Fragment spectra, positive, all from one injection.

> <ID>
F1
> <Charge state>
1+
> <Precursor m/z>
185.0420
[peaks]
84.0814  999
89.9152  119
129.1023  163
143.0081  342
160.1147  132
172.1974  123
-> No confident formula. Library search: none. It comes off at 0.9 min.

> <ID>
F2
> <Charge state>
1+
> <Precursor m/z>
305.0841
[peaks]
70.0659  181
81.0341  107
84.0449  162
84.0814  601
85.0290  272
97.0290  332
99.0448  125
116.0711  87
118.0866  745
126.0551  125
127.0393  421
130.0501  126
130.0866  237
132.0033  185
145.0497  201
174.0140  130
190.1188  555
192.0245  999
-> Fragments with one fitting formula: 145.0497 C6H9O4+, 130.0866 C6H12NO2+, 130.0501 C5H8NO3+, 127.0393 C6H7O3+, 126.0551 C6H8NO2+, 118.0866 C5H12NO2+, 99.0448 C5H7O2+, 97.0290 C5H5O2+, 85.0290 C4H5O2+, 84.0814 C5H10N+, 84.0449 C4H6NO+, 81.0341 C5H5O+. No confident formula. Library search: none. It comes off at 1.3 min.

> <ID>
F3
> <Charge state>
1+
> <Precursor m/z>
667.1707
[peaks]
85.0290  75 (C4H5O2+)
187.0582  156 (C6H12NaO5+)
199.0214  98 (C6H8NaO6+)
327.0676  215
345.0794  173 (C12H18NaO10+)
363.0896  999 (C12H20NaO11+)
385.1846  39
428.0708  48
431.1593  54
649.1437  56
667.1703  362 (precursor)
-> [M+Na]+ of C24H36O20; a weak lead is CC1OC(O)C(OC2OC(C(=O)O)C(OC3OC(C)C(O)C(O)C3OC3OC(C(=O)O)=CC(O)C3O)C(O)C2O)C(O)C1O or something close to it. Class: Organooxygen compounds. It comes off at 1.5 min.
Ranked candidates for C24H36O20 [M+Na]+: CC1OC(O)C(OC2OC(C(=O)O)C(OC3OC(C)C(O)C(O)C3OC3OC(C(=O)O)=CC(O)C3O)C(O)C2O)C(O)C1O (0.55); CC1OC(O)C(OC2OC(C(=O)O)C(OC3OC(C)C(O)C(OC4OC(C(=O)O)=CC(O)C4O)C3O)C(O)C2O)C(O)C1O (0.06); not listed (0.39)

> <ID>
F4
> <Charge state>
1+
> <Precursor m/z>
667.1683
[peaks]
73.9017  55
187.0577  133 (C6H12NaO5+)
212.8668  60
231.9192  59
327.0682  207 (C12H16NaO9+)
345.0795  193 (C12H18NaO10+)
363.0896  999 (C12H20NaO11+)
514.7783  69
667.1711  316 (precursor)
-> [M+Na]+ of C24H36O20; a weak lead is CC1OC(O)C(OC2OC(C(=O)O)C(OC3OC(C)C(O)C(O)C3OC3OC(C(=O)O)=CC(O)C3O)C(O)C2O)C(O)C1O or something close to it. Class: Organooxygen compounds. It comes off at 1.5 min.
Ranked candidates for C24H36O20 [M+Na]+: CC1OC(O)C(OC2OC(C(=O)O)C(OC3OC(C)C(O)C(O)C3OC3OC(C(=O)O)=CC(O)C3O)C(O)C2O)C(O)C1O (0.55); CC1OC(O)C(OC2OC(C(=O)O)C(OC3OC(C)C(O)C(OC4OC(C(=O)O)=CC(O)C4O)C3O)C(O)C2O)C(O)C1O (0.06); not listed (0.39)

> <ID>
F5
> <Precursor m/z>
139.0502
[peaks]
70.0658  20
93.0452  241 (C5H5N2+ loss of CH2O2)
95.0609  215 (C5H7N2+ loss of CO2)
97.0401  24
97.0765  143
98.0717  38
110.0716  34
111.0444  27
121.0399  969 (C6H5N2O+ loss of H2O)
122.0715  27
139.0502  999 (precursor)
-> [M+H]+ of C6H6N2O2, probably Urocanic acid, O=C(O)C=Cc1cnc[nH]1. Class: Azoles. It comes off at 1.6 min.
Ranked candidates for C6H6N2O2 [M+H]+: Urocanic acid, O=C(O)C=Cc1cnc[nH]1 (0.79); not listed (0.21)

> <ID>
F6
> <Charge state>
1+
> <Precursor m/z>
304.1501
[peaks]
70.0295  129 (C3H4NO+)
70.0658  212 (C4H8N+)
72.0815  302 (C4H10N+)
84.0449  95 (C4H6NO+)
84.0814  999 (C5H10N+)
88.0400  300 (C3H6NO2+)
126.0918  143 (C7H12NO+ loss of C5H10N2O5)
129.1024  193 (C6H13N2O+ loss of C6H9NO5)
130.0504  138 (C5H8NO3+ loss of C7H14N2O3)
130.0866  262 (C6H12NO2+ loss of C6H10N2O4)
147.1128  246 (C6H15N2O2+ loss of C6H7NO4)
189.1237  464 (C8H17N2O3+ loss of C4H5NO3)
199.1080  162 (C9H15N2O3+ loss of C3H7NO3)
205.0824  183 (C7H13N2O5+ loss of C5H9NO)
215.1028  73 (C9H15N2O4+ loss of C3H7NO2)
240.1344  84 (C11H18N3O3+ loss of CH2O2 + H2O)
286.1393  102 (C12H20N3O5+ loss of H2O)
286.1660  137
-> C12H22N3O6+; most likely C12H21N3O6 as [M+H]+. No structure assigned. This scan alone may not settle the call. It comes off at 1.6 min.

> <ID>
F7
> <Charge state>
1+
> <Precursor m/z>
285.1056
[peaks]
70.0659  16 (C4H8N+)
86.0606  12 (C4H8NO+ loss of C6H10NNaO5)
108.0425  53 (C4H7NNaO+ loss of C6H11NO5)
112.0374  18 (C3H7NNaO2+ loss of C7H11NO4)
134.0579  14 (C6H9NNaO+ loss of C4H9NO5)
136.0370  45 (C5H7NNaO2+ loss of C5H11NO4)
138.0526  194 (C5H9NNaO2+ loss of C5H9NO4)
151.0844  42 (C6H12N2NaO+ loss of C4H6O5)
167.0792  172 (C6H12N2NaO2+ loss of C4H6O4)
170.0425  82 (C5H9NNaO4+ loss of C5H9NO2)
178.0483  14 (C7H9NNaO3+ loss of C3H9NO3)
193.0949  12 (C8H14N2NaO2+ loss of C2H4O4)
195.0741  13 (C7H12N2NaO3+ loss of C3H6O3)
213.0849  54 (C7H14N2NaO4+ loss of C3H4O2)
223.1054  151 (C9H16N2NaO3+ loss of CH2O3)
249.0844  10
267.0952  239 (C10H16N2NaO5+ loss of H2O)
285.1058  999 (precursor)
-> C10H18N2NaO6+; most likely C10H18N2O6 as [M+Na]+. No structure assigned. It comes off at 1.6 min.

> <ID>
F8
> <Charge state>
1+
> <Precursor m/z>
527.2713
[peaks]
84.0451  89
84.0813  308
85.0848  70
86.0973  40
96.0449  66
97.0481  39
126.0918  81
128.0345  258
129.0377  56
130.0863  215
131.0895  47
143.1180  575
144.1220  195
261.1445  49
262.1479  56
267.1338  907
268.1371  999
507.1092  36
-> Fragments with one fitting formula: 143.1180 C7H15N2O+, 130.0863 C6H12NO2+, 128.0345 C5H6NO3+, 126.0918 C7H12NO+, 96.0449 C5H6NO+, 84.0813 C5H10N+, 84.0451 C4H6NO+. No confident formula. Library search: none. It comes off at 1.9 min.

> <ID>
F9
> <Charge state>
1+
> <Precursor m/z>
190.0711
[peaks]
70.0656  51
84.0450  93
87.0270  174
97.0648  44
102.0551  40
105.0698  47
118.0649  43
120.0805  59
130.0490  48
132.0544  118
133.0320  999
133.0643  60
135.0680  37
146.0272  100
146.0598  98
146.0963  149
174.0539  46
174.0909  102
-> Tentative composition C7H12NO5+. Much of the strong signal is not assigned to this ion. It comes off at 2.2 min.

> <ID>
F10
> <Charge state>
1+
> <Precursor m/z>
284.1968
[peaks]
70.0659  999 (C4H8N+)
72.0815  286 (C4H10N+)
84.0814  113 (C5H10N+)
89.0424  69
116.0708  104 (C5H10NO2+ loss of C9H16N2O)
120.0446  71 (C7H6NO+ loss of C7H20N2O2)
129.1025  123 (C6H13N2O+ loss of C8H13NO2)
138.0549  83 (C7H8NO2+ loss of C7H18N2O)
156.0661  70 (C7H10NO3+ loss of C7H16N2)
168.0824  63
169.1337  182 (C9H17N2O+ loss of C5H9NO2)
171.1129  87 (C8H15N2O2+ loss of C6H11NO)
172.1160  64
173.1182  79 (C9H17O3+ loss of C5H9N3)
187.1079  920 (C8H15N2O3+ loss of C6H11N)
197.1286  136 (C10H17N2O2+ loss of C4H9NO)
268.0964  119
268.1527  110
-> Tentative composition C14H26N3O3+. It comes off at 2.3 min.

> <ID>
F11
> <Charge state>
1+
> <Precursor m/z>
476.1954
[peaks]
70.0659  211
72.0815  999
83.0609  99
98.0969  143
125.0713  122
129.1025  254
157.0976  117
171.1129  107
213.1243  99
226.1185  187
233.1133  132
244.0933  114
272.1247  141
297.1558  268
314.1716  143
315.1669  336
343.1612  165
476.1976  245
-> Fragments with one fitting formula: 171.1129 C8H15N2O2+, 157.0976 C7H13N2O2+, 129.1025 C6H13N2O+, 125.0713 C6H9N2O+, 98.0969 C6H12N+, 83.0609 C4H7N2+, 72.0815 C4H10N+. No confident formula. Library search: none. It comes off at 2.3 min.

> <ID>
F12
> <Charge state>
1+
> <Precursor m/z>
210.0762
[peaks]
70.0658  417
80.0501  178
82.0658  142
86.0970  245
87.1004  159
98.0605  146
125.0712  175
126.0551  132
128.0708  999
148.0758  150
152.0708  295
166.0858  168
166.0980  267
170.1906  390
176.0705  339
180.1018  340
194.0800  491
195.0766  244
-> Tentative composition C10H12NO4+. It comes off at 2.3 min.

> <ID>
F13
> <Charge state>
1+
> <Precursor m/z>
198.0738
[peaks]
85.0766  48
95.0609  62
114.0553  999 (C5H8NO2+ loss of C2H5NaO2)
114.0915  39
152.0704  38
152.1071  30
154.1340  21
156.1747  24
180.0649  23
198.0744  202 (precursor)
-> C7H13NNaO4+; most likely C7H13NO4 as [M+Na]+. No structure assigned. It comes off at 2.4 min.

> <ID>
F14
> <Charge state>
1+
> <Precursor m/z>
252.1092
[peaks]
72.0815  129 (C4H10N+ loss of C6H4N4O3)
102.0918  458
109.0765  275 (C6H9N2+ loss of C4H5N3O3)
114.0917  247 (C6H12NO+ loss of C4H2N4O2)
119.0494  538
121.0652  187
131.0493  229
132.0481  188
133.0517  196 (C6H5N4+ loss of C4H9NO3)
135.0442  198
136.0619  297 (C5H6N5+ loss of C5H8O3)
141.1023  999 (C7H13N2O+ loss of C3HN3O2)
149.0598  387
153.0659  847 (C7H9N2O2+ loss of C3H5N3O)
176.0379  151
177.0401  254 (C7H5N4O2+ loss of C3H9NO)
177.0545  148
195.1127  230 (C8H13N5O+•)
-> Tentative composition C10H14N5O3+. This spectrum alone may not be enough to confirm it. It comes off at 2.5 min.
Ranked candidates for C10H13N5O3 [M+H]+: Deoxyadenosine, Nc1ncnc2c1ncn2C1CC(O)C(CO)O1 (0.14); 5'-deoxyadenosine, CC1OC(n2cnc3c(N)ncnc32)C(O)C1O (0.07); cordycepin, Nc1ncnc2c1ncn2C1OC(CO)CC1O (0.06); not listed (0.73)

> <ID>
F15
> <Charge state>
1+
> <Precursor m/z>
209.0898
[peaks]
70.0658  92 (C4H8N+ loss of C4H6NNaO3)
86.0970  93 (C5H12N+ loss of C3H2NNaO3)
98.0605  40
124.0759  28
134.0602  366 (C8H8NO+ loss of H6NNaO2)
138.1278  22
140.0706  100 (C7H10NO2+ loss of CH4NNaO)
151.0867  43 (C8H11N2O+ loss of H3NaO2)
152.0706  999 (C8H10NO2+ loss of H4NNaO)
183.1493  27
193.0971  21
-> C8H14N2NaO3+; most likely C8H14N2O3 as [M+Na]+. No structure assigned. This scan alone may not settle the call. It comes off at 2.6 min.
Ranked candidates for C8H14N2O3 [M+Na]+: 1-(3-amino-3-oxopropyl)pyrrolidine-2-carboxylic acid, NC(=O)CCN1CCCC1C(=O)O (0.36); 4-[(4-amino-4-oxobutan-2-yl)amino]but-2-enoic acid, CC(CC(N)=O)NCC=CC(=O)O (0.04); not listed (0.60)

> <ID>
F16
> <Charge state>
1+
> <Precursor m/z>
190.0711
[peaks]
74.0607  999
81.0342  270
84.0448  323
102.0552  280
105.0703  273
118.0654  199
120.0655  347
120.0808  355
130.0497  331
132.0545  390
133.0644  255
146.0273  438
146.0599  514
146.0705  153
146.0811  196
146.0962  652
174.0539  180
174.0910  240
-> C7H12NO5+; most likely C7H11NO5 as [M+H]+. No structure assigned. Much of the strong signal is not assigned to this ion. It comes off at 2.6 min.

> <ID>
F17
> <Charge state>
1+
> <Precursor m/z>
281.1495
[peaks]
70.0659  340 (C4H8N+)
82.0658  136 (C5H8N+ loss of C9H13NO4)
84.0814  999 (C5H10N+ loss of C9H11NO4)
85.0847  131
86.0973  97 (C5H12N+ loss of C9H9NO4)
110.0604  166 (C6H8NO+ loss of C8H13NO3)
128.0712  91 (C6H10NO2+ loss of C8H11NO2)
130.0866  115 (C6H12NO2+ loss of C8H9NO2)
150.0780  92
154.0482  168
166.0318  232
166.0978  700
170.0430  165
194.0274  154
199.1080  190 (C9H15N2O3+ loss of C5H6O)
224.1163  167 (C11H16N2O3+•)
225.1237  163 (C11H17N2O3+ loss of C3H4O)
237.1789  105
-> Tentative composition C14H21N2O4+. It comes off at 2.7 min.

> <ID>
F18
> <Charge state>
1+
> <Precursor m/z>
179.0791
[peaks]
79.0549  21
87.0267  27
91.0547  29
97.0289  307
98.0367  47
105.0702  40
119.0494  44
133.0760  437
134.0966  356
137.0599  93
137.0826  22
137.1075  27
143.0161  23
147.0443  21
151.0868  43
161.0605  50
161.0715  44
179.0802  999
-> Ion formula C7H12N2NaO2+; adduct and structure open. This ion alone may not settle the call. It comes off at 2.8 min.

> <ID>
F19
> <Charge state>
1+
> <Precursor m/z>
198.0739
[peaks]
70.0659  457 (C4H8N+ loss of C3H5NaO4)
84.0449  451 (C4H6NO+ loss of C3H7NaO3)
84.0814  168 (C5H10N+ loss of C2H3NaO4)
109.0653  192 (C7H9O+ loss of H4NNaO3)
110.0604  146 (C6H8NO+ loss of CH5NaO3)
114.0554  780 (C5H8NO2+ loss of C2H5NaO2)
126.0751  172
126.0914  247
128.0345  503 (C5H6NO3+ loss of C2H7NaO)
130.0499  339 (C5H8NO3+ loss of C2H5NaO)
136.0760  189
137.0599  234
140.0708  148 (C7H10NO2+ loss of H3NaO2)
154.0322  531
154.0863  999
154.1051  150
182.0817  229
182.1177  358
-> C7H13NNaO4+; most likely C7H13NO4 as [M+Na]+. No structure assigned. This scan alone may not settle the call. It comes off at 2.9 min.

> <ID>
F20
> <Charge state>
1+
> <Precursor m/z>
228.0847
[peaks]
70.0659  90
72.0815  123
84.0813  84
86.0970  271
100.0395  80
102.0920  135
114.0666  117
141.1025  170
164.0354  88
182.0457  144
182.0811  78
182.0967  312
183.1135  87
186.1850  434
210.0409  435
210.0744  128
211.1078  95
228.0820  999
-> Mass differences fit H2O to 210.0744. Fragments with one fitting formula: 102.0920 C5H12NO+, 100.0395 C4H6NO2+, 86.0970 C5H12N+, 84.0813 C5H10N+, 72.0815 C4H10N+. No confident formula. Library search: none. It comes off at 3.3 min.

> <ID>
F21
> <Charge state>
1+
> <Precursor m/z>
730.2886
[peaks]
84.0451  435 (C4H6NO+)
96.0453  124 (C5H6NO+)
98.0610  206 (C5H8NO+)
126.0551  584 (C6H8NO2+)
127.0586  139
138.0551  999 (C7H8NO2+)
139.0588  245
144.0654  424 (C6H10NO3+)
168.0652  286 (C8H10NO3+)
186.0768  271 (C8H12NO4+)
187.0807  109
204.0867  379 (C8H14NO5+)
205.0909  200
216.0874  212 (C9H14NO5+)
234.0967  424
235.1019  205
437.1770  139 (C17H29N2O11+)
438.1799  228
-> C28H48N3O19+; most likely C28H47N3O19 as [M+H]+. No structure assigned. Class: Organooxygen compounds. It comes off at 3.4 min.

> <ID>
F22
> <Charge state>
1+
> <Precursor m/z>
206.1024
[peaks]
70.0659  28
82.0659  35
83.0498  79 (C5H7O+ loss of C3H9NO4)
86.0607  73 (C4H8NO+ loss of C4H8O4)
90.0377  35
108.0482  55
119.0329  26
119.0856  39
120.0811  184
126.0916  999 (C7H12NO+ loss of CH4O4)
134.0271  54
134.0601  25
144.1018  87 (C7H14NO2+ loss of CH2O3)
149.0599  63
162.0913  52
166.0863  28
172.0797  27
190.0875  102
-> Tentative composition C8H16NO5+. It comes off at 3.4 min.

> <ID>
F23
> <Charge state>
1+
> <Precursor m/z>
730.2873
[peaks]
84.0451  345 (C4H6NO+)
96.0450  127 (C5H6NO+)
98.0606  112 (C5H8NO+)
126.0552  648 (C6H8NO2+)
127.0592  153
138.0551  999 (C7H8NO2+)
139.0582  322
144.0657  509 (C6H10NO3+)
145.0694  105
168.0654  319 (C8H10NO3+)
186.0772  214 (C8H12NO4+)
204.0864  562 (C8H14NO5+)
205.0911  184
216.0869  183 (C9H14NO5+)
234.0972  609 (C9H16NO6+)
235.1019  243
437.1782  180 (C17H29N2O11+)
438.1805  233
-> C28H48N3O19+; most likely C28H47N3O19 as [M+H]+. No structure assigned. Class: Organooxygen compounds. It comes off at 3.5 min.

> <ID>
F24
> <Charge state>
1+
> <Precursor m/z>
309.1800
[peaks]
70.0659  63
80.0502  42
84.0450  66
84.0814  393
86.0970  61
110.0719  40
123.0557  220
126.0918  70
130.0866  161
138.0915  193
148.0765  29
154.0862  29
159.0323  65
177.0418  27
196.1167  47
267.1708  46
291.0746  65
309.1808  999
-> Mass differences fit C2H2O to 267.1708. Fragments with one fitting formula: 154.0862 C8H12NO2+, 138.0915 C8H12NO+, 130.0866 C6H12NO2+, 126.0918 C7H12NO+, 123.0557 C6H7N2O+, 110.0719 C5H8N3+, 86.0970 C5H12N+, 84.0814 C5H10N+, 84.0450 C4H6NO+. Formula candidates: C16H25N2O4+ (score 0.11, explains 73%). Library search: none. It comes off at 3.8 min.

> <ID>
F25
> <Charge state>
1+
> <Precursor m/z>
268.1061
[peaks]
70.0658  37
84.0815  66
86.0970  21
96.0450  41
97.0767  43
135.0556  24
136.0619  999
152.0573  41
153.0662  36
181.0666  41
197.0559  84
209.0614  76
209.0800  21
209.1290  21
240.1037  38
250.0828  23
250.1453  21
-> Fragments with one fitting formula: 136.0619 C5H6N5+, 84.0815 C5H10N+. No confident formula. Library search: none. It comes off at 3.9 min.

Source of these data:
Source: Streptomyces pratensis
Mass spectrometer: Q Exactive
Extract: PBS
Genotype: wild type
Medium: SY
Title: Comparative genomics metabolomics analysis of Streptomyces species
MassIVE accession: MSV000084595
